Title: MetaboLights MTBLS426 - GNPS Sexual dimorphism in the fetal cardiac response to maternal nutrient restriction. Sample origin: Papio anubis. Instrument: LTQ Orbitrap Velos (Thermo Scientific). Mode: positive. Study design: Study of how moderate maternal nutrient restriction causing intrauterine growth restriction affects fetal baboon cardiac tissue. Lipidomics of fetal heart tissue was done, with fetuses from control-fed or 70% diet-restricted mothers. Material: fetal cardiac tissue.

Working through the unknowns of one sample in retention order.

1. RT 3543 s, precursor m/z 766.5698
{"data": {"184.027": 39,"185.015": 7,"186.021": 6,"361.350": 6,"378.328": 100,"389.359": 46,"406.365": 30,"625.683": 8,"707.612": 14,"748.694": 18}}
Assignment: The ion is C44H81NO7P+. This scan alone may not settle the call.

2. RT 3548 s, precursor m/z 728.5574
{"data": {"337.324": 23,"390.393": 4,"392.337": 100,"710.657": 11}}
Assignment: Ion formula probably C41H79NO7P+. This scan alone may not settle the call.

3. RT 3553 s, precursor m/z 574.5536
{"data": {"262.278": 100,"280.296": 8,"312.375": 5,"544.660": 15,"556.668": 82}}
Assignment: The ion is C38H72NO2+. This scan alone may not settle the call. Some main peaks are unassigned, so the spectrum may be mixed.

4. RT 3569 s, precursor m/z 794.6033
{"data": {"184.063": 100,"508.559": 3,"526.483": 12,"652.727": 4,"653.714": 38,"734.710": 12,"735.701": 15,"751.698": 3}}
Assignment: Ion formula probably C46H85NO7P+. This scan alone may not settle the call.

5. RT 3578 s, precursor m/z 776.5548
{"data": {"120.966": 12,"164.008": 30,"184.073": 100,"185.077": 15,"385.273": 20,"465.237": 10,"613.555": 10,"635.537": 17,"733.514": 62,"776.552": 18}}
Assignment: Ion formula probably C43H80NNaO7P+. Another ion of the same compound would help confirm this.
Peaks: 164.008 C2H8NNaO4P+ | 385.273 C25H37O3+ | 465.237 C23H39NaO6P+ | 733.514 C41H75NaO7P+ | 776.552 precursor

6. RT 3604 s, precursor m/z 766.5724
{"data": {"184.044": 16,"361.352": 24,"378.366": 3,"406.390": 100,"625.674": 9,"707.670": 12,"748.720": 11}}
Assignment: Ion formula probably C44H81NO7P+. Some main peaks are unassigned, so the spectrum may be mixed.

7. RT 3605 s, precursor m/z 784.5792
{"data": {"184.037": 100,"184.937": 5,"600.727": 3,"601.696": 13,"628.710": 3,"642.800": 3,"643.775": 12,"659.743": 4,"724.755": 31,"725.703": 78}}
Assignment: Ion formula probably C44H83NO8P+. This scan alone may not settle the call. Some main peaks are unassigned, so the spectrum may be mixed.

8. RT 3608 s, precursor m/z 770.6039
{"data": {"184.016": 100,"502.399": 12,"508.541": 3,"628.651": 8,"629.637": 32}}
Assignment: Likely the lipid PC O-36:3 (C44H84NO7P, [M+H]+).
Peaks: 184.016 C7H7NO3P+ | 502.399 C28H57NO4P+

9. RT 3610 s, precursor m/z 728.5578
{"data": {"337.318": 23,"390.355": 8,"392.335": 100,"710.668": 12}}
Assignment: The ion is C41H79NO7P+. This scan alone may not settle the call.

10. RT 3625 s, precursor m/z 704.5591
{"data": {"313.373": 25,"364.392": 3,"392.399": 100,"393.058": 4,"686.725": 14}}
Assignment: Ion formula probably C39H79NO7P+.

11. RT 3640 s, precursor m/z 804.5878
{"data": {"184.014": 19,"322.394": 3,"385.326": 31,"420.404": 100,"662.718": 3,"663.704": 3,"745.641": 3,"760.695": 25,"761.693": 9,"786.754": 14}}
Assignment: The ion is C47H83NO7P+. This scan alone may not settle the call. Some main peaks are unassigned, so the spectrum may be mixed.

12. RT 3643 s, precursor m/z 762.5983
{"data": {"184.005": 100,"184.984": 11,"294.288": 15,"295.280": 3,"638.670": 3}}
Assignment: Ion formula probably C42H85NO8P+. Some main peaks are unassigned, so the spectrum may be mixed.

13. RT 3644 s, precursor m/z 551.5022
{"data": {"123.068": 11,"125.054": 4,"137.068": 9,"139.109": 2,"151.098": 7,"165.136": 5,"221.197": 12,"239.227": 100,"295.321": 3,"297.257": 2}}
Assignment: Ion formula probably C36H63N4+. Some main peaks are unassigned, so the spectrum may be mixed.

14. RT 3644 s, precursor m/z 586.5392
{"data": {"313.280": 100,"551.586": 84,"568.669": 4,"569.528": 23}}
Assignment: The ion is C35H72NO5+. Some main peaks are unassigned, so the spectrum may be mixed.

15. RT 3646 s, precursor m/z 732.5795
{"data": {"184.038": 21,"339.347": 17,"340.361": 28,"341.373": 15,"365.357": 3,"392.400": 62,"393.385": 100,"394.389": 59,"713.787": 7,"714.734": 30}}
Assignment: Ion formula probably C41H81NO7P+. The selected precursor is its M+2 isotope peak.

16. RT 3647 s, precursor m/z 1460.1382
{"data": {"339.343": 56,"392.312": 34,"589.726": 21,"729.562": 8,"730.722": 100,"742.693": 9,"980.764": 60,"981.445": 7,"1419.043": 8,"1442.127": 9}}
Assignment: Ion formula probably C82H161N2O14P2+. Another ion of the same compound would help confirm this. Some main peaks are unassigned, so the spectrum may be mixed.

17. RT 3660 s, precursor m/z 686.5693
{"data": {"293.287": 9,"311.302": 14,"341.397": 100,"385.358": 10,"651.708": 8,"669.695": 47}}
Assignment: The ion is C43H76NO5+. This scan alone may not settle the call. Some main peaks are unassigned, so the spectrum may be mixed.

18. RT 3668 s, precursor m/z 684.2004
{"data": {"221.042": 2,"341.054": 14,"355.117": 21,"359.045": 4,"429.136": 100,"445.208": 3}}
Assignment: Reads as siloxane background ion. This scan alone may not settle the call.

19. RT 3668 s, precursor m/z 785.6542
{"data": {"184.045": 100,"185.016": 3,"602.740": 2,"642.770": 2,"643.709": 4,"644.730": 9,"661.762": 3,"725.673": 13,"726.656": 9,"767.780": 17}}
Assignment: Ion formula probably C45H90N2O6P+. This scan alone may not settle the call.

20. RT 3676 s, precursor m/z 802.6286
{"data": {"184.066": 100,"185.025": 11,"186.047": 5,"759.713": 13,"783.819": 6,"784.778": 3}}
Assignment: Ion formula probably C45H89NO8P+.

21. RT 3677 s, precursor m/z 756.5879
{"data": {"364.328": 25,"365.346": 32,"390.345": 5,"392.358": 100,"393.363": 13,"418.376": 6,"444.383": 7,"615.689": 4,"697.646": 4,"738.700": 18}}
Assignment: The ion is C43H83NO7P+. This scan alone may not settle the call.
Peaks: 444.383 C29H50NO2+

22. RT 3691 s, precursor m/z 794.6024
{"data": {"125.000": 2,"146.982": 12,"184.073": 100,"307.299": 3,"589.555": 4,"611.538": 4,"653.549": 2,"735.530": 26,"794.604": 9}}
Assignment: Tentatively the lipid PC O-38:5 (C46H84NO7P, [M+H]+). This scan alone may not settle the call.
Peaks: 184.073 C5H15NO4P+ | 589.555 C39H73O3+ | 735.530 C43H76O7P+ | 794.604 precursor

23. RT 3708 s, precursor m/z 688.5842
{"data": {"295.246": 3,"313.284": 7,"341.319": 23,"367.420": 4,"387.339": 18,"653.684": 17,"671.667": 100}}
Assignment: The ion is C43H78NO5+. This scan alone may not settle the call. Some main peaks are unassigned, so the spectrum may be mixed.

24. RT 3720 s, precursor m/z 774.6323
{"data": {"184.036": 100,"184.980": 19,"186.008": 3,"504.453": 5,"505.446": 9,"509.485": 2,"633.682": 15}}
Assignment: Ion formula probably C44H89NO7P+. This scan alone may not settle the call.
Peaks: 184.036 C4H11NO5P+ | 504.453 C29H63NO3P+

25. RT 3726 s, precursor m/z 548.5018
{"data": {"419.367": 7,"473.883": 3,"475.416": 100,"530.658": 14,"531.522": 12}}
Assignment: Likely Irganox 1076, CCCCCCCCCCCCCCCCCCOC(=O)CCc1cc(C(C)(C)C)c(O)c(C(C)(C)C)c1 or a close isomer (C35H62O3, [M+NH4]+). This scan alone may not settle the call.
Chance of each structure for C35H62O3 [M+NH4]+: 0.35 Irganox 1076, CCCCCCCCCCCCCCCCCCOC(=O)CCc1cc(C(C)(C)C)c(O)c(C(C)(C)C)c1 | 0.11 docosyl 3-(3-tert-butyl-4-hydroxyphenyl)propanoate, CCCCCCCCCCCCCCCCCCCCCCOC(=O)CCc1ccc(O)c(C(C)(C)C)c1 | 0.06 hexacosyl 3-(4-hydroxyphenyl)propanoate, CCCCCCCCCCCCCCCCCCCCCCCCCCOC(=O)CCc1ccc(O)cc1 | 0.04 CCCCCCCCCCCCCCC(CCC)OC(=O)CCc1cc(C(C)(C)C)c(O)c(C(C)(C)C)c1 | 0.03 CCCCCCCCCCCC(CCCCCC)OC(=O)CCc1cc(C(C)(C)C)c(O)c(C(C)(C)C)c1 | 0.41 none of these
Peaks: 475.416 C31H55O3+

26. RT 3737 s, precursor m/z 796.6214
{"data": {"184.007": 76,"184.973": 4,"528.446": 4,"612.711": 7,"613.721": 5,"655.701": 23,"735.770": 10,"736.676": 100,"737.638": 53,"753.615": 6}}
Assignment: Ion formula probably C46H87NO7P+. This scan alone may not settle the call. Some main peaks are unassigned, so the spectrum may be mixed.

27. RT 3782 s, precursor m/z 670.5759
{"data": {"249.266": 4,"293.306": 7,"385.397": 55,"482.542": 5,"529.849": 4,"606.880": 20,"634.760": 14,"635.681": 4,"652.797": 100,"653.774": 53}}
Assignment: Reads as inorganic or metal-containing ion.

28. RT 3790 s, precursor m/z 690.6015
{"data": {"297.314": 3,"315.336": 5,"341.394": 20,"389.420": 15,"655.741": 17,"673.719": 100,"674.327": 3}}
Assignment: The ion is C43H80NO5+. This scan alone may not settle the call. Some main peaks are unassigned, so the spectrum may be mixed.

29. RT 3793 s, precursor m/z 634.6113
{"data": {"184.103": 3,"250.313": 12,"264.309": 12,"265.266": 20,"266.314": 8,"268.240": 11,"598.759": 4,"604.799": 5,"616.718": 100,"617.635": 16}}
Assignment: The ion is C41H80NO3+. This scan alone may not settle the call. Some main peaks are unassigned, so the spectrum may be mixed.

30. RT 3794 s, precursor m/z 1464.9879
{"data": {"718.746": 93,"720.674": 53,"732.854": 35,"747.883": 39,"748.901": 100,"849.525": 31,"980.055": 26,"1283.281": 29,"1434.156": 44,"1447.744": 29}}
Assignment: Ion formula probably C81H144NO17P2+. Some main peaks are unassigned, so the spectrum may be mixed.
